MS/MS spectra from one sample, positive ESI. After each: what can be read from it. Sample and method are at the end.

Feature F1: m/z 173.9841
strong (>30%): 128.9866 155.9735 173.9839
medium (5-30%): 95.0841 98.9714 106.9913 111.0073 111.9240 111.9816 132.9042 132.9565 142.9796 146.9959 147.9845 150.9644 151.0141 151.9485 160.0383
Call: Likely inorganic or metal-containing ion. This scan alone may not settle the call. RT 18 s.

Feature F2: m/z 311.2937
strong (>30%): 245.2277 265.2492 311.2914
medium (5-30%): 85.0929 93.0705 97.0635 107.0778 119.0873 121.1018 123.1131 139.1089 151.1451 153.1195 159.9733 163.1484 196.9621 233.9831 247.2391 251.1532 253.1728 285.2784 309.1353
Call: Ion formula probably C20H39O2+. Much of the strong signal is not assigned to this ion. RT 18 s.

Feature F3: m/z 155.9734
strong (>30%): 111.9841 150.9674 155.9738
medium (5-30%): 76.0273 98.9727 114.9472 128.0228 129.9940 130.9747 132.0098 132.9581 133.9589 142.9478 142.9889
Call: Likely inorganic or metal-containing ion. This scan alone may not settle the call. RT 20 s.

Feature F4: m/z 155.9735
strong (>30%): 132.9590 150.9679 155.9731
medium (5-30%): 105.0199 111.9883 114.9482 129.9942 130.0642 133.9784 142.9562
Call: Likely inorganic or metal-containing ion. RT 20 s.

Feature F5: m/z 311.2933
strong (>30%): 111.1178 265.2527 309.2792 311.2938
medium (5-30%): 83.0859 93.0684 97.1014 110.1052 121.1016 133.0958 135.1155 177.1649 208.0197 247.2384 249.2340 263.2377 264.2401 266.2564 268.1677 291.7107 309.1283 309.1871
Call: Ion formula probably C20H39O2+. RT 21 s.

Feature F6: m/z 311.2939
strong (>30%): 247.2412 [C18H31+] 265.2475 311.2935 [C20H39O2+ (precursor)]
medium (5-30%): 81.0699 [C6H9+] 95.0839 [C7H11+] 97.1014 [C7H13+] 101.0588 [C5H9O2+] 109.1010 [C8H13+] 111.1162 [C8H15+] 125.1341 132.9620 135.1168 [C10H15+] 140.1492 157.1216 [C9H17O2+] 205.1940 213.1894 242.8938 245.2220 256.2333 291.2644 309.1467 309.2750
Call: Ion C20H39O2+, likely [M+H]+ of C20H38O2; structure open. RT 23 s.

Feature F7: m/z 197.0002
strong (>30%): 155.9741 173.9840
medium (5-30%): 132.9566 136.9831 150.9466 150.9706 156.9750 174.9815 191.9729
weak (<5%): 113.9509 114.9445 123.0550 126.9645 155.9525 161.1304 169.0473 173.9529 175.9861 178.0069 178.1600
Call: Likely inorganic or metal-containing ion. RT 24 s.

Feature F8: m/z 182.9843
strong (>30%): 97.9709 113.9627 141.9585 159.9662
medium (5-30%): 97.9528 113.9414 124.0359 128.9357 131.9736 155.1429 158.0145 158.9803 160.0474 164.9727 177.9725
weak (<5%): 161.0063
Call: Likely inorganic or metal-containing ion. RT 25 s.

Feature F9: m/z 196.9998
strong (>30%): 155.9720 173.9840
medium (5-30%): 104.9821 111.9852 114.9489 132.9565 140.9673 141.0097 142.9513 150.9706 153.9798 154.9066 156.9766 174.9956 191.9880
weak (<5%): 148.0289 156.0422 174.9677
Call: Likely inorganic or metal-containing ion. RT 26 s.

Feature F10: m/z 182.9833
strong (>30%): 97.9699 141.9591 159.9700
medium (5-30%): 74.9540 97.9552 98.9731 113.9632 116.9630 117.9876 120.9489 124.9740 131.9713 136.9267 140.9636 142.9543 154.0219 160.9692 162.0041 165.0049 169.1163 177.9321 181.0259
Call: Likely inorganic or metal-containing ion. This scan alone may not settle the call. RT 28 s.

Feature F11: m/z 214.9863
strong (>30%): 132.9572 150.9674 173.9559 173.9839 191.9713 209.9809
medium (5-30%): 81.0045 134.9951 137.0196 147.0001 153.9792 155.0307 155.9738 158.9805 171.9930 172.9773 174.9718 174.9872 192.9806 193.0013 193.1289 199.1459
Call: Likely inorganic or metal-containing ion. This scan alone may not settle the call. RT 40 s.

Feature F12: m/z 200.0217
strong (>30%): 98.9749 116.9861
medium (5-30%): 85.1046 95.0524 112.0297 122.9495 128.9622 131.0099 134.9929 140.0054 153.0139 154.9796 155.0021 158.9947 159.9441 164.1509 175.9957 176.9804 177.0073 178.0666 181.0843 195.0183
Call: Reads as calcium adduct ion (CaC6H10NO4+). This scan alone may not settle the call. RT 41 s.

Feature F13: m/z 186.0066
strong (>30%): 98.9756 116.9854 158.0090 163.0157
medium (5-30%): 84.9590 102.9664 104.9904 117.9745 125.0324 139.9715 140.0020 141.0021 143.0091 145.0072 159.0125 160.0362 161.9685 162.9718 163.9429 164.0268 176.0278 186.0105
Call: Reads as calcium adduct ion (CaC6H7N2ONa+). This scan alone may not settle the call. RT 41 s.

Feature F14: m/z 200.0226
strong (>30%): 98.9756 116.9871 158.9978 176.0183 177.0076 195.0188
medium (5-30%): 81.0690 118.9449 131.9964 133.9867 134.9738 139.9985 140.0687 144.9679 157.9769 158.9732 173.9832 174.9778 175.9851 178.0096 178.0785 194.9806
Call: Reads as calcium adduct ion (CaC6H10NO4+). RT 43 s.

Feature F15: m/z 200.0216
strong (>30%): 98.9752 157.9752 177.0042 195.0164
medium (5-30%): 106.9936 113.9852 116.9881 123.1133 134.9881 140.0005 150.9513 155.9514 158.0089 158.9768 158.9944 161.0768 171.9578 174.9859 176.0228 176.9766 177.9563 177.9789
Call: Reads as calcium adduct ion (CaC6H10NO4+). RT 47 s.

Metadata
Acquired on: maXis
Run type: blank
Study: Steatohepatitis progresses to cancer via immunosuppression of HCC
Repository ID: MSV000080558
